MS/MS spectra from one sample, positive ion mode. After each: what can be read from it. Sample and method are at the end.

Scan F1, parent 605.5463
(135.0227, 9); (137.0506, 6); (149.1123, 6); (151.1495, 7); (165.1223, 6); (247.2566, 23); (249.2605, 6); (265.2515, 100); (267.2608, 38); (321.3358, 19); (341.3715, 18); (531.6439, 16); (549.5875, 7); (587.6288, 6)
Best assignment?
Ion formula probably C39H73O4+. Elutes at 54.6 min.

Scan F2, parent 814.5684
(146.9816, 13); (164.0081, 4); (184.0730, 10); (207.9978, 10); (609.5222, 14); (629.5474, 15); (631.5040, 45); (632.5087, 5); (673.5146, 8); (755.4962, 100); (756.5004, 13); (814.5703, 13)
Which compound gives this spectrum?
Likely the lipid PC O-38:6 (C46H82NO7P, [M+Na]+). Elutes at 54.7 min.
Peak assignments: 814.5703 = C46H82NNaO7P+ (precursor); 755.4962 = C43H73NaO7P+ (loss of C3H9N); 207.9978 = C3H8NNaO6P+; 164.0081 = C2H8NNaO4P+; 146.9816 = C2H5NaO4P+

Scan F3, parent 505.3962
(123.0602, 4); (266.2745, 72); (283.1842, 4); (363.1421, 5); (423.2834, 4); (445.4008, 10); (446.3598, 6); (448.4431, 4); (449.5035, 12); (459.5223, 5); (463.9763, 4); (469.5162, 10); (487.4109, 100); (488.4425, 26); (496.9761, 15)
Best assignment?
Ion formula probably C30H53N2O4+. This scan alone may not settle the call. Elutes at 54.0 min.

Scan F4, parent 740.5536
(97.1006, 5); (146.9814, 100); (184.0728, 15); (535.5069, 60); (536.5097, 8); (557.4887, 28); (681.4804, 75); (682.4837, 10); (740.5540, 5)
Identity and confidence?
Tentatively the lipid PC O-32:1 (C40H80NO7P, [M+Na]+). Elutes at 54.7 min.
Peak assignments: 740.5540 = C40H80NNaO7P+ (precursor); 681.4804 = C37H71NaO7P+ (loss of C3H9N); 146.9814 = C2H5NaO4P+; 97.1006 = C7H13+

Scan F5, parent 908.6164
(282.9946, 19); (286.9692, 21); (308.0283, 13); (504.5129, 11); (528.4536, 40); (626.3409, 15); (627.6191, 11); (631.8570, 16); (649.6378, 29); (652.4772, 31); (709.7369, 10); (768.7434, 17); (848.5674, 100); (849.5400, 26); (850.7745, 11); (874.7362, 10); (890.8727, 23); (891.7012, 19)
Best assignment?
Ion formula probably C47H91NO13P+. This scan alone may not settle the call. Elutes at 54.5 min.

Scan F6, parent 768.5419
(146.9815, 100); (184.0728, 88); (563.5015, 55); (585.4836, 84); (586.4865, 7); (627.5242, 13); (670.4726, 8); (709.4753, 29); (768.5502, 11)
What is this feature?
Ion formula probably C41H80NNaO8P+. Elutes at 53.9 min.
Peak assignments: 768.5502 = C41H80NNaO8P+ (precursor); 709.4753 = C38H71NaO8P+ (loss of C3H9N); 146.9815 = C2H5NaO4P+

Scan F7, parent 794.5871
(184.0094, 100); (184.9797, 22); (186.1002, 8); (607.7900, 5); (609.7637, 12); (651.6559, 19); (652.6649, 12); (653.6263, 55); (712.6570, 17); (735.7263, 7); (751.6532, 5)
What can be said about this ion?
Ion formula probably C42H85NO10P+. This scan alone may not settle the call. Elutes at 53.5 min.

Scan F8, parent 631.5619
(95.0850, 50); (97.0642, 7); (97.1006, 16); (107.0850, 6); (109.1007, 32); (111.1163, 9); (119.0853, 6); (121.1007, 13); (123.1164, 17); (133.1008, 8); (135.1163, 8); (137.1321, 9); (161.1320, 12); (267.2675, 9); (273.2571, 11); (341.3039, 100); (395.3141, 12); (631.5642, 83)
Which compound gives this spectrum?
Ion C41H75O4+, likely [M+H-H2O]+ of C41H76O5; structure open. Class: Glycerolipids. Elutes at 54.4 min.
Peak assignments: 631.5642 = C41H75O4+ (precursor); 395.3141 = C24H43O4+; 341.3039 = C21H41O3+; 273.2571 = C20H33+; 267.2675 = C18H35O+; 161.1320 = C12H17+; 137.1321 = C10H17+; 135.1163 = C10H15+; 133.1008 = C10H13+; 123.1164 = C9H15+; 121.1007 = C9H13+; 119.0853 = C9H11+; 111.1163 = C8H15+; 109.1007 = C8H13+; 107.0850 = C8H11+; 97.1006 = C7H13+; 97.0642 = C6H9O+; 95.0850 = C7H11+

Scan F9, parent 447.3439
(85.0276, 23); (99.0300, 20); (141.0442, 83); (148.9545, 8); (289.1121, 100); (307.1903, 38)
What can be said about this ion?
Ion formula probably C28H47O4+. This scan alone may not settle the call. Some main peaks are unassigned, so the spectrum may be mixed. Elutes at 53.8 min.

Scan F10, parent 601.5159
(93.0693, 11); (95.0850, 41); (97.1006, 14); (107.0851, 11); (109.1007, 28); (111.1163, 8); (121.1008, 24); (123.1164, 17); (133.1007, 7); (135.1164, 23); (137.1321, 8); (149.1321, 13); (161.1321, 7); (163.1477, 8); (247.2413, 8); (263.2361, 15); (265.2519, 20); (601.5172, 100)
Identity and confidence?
Ion C39H69O4+, likely [M+H-H2O]+ of C39H70O5; structure open. Elutes at 54.4 min.
Peak assignments: 601.5172 = C39H69O4+ (precursor); 265.2519 = C18H33O+; 263.2361 = C18H31O+; 247.2413 = C18H31+; 163.1477 = C12H19+; 161.1321 = C12H17+; 149.1321 = C11H17+; 137.1321 = C10H17+; 135.1164 = C10H15+; 133.1007 = C10H13+; 123.1164 = C9H15+; 121.1008 = C9H13+; 111.1163 = C8H15+; 109.1007 = C8H13+; 107.0851 = C8H11+; 97.1006 = C7H13+; 95.0850 = C7H11+; 93.0693 = C7H9+

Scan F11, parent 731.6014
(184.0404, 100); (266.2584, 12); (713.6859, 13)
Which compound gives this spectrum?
Ion formula C41H84N2O6P+; adduct and structure open. This scan alone may not settle the call. Elutes at 54.8 min.

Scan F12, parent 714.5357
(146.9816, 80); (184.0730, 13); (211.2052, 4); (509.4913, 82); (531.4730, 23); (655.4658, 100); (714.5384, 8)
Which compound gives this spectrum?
Likely the lipid PC O-30:0 (C38H78NO7P, [M+Na]+). Elutes at 54.0 min.
Peak assignments: 714.5384 = C38H78NNaO7P+ (precursor); 655.4658 = C35H69NaO7P+ (loss of C3H9N); 531.4730 = C33H64NaO3+ (loss of C5H14NO4P); 509.4913 = C33H65O3+; 211.2052 = C14H27O+; 146.9816 = C2H5NaO4P+

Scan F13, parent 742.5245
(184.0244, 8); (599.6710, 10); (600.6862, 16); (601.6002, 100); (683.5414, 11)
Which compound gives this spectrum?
Ion formula C41H75NO8P+; adduct and structure open. What was isolated is the M+2 isotope of that ion. Elutes at 53.7 min.

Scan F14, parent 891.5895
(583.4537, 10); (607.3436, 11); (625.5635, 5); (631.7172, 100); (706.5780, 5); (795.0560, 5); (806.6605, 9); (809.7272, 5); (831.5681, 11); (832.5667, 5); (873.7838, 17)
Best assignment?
Ion formula probably C47H88O13P+. This ion alone may not settle the call. Some main peaks are unassigned, so the spectrum may be mixed. Elutes at 53.7 min.

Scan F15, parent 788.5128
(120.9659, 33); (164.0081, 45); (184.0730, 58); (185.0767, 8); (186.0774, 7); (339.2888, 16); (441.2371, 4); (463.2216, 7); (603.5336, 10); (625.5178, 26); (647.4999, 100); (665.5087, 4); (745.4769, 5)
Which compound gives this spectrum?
Ion formula probably C43H76NNaO8P+. Class: Glycerophospholipids. Elutes at 54.2 min.
Peak assignments: 745.4769 = C41H71NaO8P+ (loss of C2H5N); 603.5336 = C39H71O4+ (loss of C4H5NNaO4P); 339.2888 = C21H39O3+; 164.0081 = C2H8NNaO4P+

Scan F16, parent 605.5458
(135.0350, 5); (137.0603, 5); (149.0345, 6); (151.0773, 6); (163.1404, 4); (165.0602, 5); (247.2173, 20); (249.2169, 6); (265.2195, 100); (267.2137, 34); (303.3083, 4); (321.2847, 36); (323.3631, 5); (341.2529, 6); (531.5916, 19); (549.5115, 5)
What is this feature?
Ion formula C39H73O4+; adduct and structure open. This scan alone may not settle the call. Elutes at 53.6 min.

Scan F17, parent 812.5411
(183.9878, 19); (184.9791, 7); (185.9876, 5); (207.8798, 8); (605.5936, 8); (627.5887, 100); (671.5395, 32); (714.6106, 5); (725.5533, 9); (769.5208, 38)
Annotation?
Ion formula C44H79NO10P+; adduct and structure open. This scan alone may not settle the call. Elutes at 53.4 min.

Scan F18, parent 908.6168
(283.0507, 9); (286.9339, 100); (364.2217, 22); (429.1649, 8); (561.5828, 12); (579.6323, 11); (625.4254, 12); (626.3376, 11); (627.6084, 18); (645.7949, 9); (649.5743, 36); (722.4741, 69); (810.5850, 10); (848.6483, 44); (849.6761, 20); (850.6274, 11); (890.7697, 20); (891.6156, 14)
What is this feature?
Ion formula probably C47H91NO13P+. This scan alone may not settle the call. Elutes at 53.5 min.

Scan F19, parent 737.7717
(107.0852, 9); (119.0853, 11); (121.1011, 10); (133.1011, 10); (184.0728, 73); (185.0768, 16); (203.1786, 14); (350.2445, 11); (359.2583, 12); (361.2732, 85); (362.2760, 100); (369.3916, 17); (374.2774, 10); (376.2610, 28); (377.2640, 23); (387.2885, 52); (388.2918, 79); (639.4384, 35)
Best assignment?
By mass alone: 133.1011 C10H13+, 121.1011 C9H13+, 119.0853 C9H11+, 107.0852 C8H11+. Elutes at 54.3 min.

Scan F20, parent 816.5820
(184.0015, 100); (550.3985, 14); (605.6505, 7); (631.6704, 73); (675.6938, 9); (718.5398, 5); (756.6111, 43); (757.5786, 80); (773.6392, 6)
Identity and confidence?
Ion formula probably C48H83NO7P+. This ion alone may not settle the call. Elutes at 54.7 min.

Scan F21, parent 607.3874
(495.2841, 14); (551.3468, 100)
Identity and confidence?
Ion formula probably C38H56O4P+. This scan alone may not settle the call. Elutes at 54.4 min.

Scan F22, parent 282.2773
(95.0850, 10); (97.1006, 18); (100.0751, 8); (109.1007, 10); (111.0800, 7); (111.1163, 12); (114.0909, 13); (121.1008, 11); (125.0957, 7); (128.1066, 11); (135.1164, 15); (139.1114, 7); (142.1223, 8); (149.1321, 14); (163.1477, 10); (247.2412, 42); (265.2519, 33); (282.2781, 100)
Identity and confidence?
Tentatively the lipid FA 18:1 amide (C18H35NO, [M+H]+). Elutes at 53.6 min.
Peak assignments: 282.2781 = C18H36NO+ (precursor); 265.2519 = C18H33O+ (loss of NH3); 247.2412 = C18H31+ (loss of H2O + NH3); 149.1321 = C11H17+ (loss of C7H19NO); 142.1223 = C8H16NO+ (loss of C10H20); 139.1114 = C9H15O+ (loss of C9H21N); 135.1164 = C10H15+ (loss of C8H21NO); 128.1066 = C7H14NO+ (loss of C11H22); 125.0957 = C8H13O+ (loss of C10H23N); 121.1008 = C9H13+ (loss of C9H23NO); 114.0909 = C6H12NO+ (loss of C12H24); 111.1163 = C8H15+ (loss of C10H21NO); 111.0800 = C7H11O+ (loss of C11H25N); 109.1007 = C8H13+ (loss of C10H23NO); 100.0751 = C5H10NO+ (loss of C13H26); 97.1006 = C7H13+ (loss of C11H23NO); 95.0850 = C7H11+ (loss of C11H25NO)

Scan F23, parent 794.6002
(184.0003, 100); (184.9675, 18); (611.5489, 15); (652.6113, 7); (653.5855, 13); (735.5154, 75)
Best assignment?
Ion formula probably C46H85NO7P+. Elutes at 54.6 min.
Peak assignments: 653.5855 = C44H77O3+ (loss of C2H8NO4P); 611.5489 = C38H76O3P+ (loss of C8H9NO4); 184.0003 = C3H7NO6P+

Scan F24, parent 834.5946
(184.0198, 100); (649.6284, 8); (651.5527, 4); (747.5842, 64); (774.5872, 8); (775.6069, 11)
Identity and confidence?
Ion formula probably C48H85NO8P+. This scan alone may not settle the call. Elutes at 54.6 min.

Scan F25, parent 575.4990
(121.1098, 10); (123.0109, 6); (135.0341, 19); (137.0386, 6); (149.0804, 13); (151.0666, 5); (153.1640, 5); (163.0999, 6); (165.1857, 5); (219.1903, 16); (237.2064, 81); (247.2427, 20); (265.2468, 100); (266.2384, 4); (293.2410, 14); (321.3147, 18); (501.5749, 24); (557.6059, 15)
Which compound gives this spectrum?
Ion formula probably C37H67O4+. Elutes at 53.5 min.

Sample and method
Species: Homo sapiens
Acquired on: LTQ Orbitrap Velos
Preparation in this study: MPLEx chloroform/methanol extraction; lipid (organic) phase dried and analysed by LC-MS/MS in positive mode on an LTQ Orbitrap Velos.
Time: 18 hours
Method: lipidomics, positive mode
Treatment: mock infection
Material: Calu-3 2B4 cells
Study: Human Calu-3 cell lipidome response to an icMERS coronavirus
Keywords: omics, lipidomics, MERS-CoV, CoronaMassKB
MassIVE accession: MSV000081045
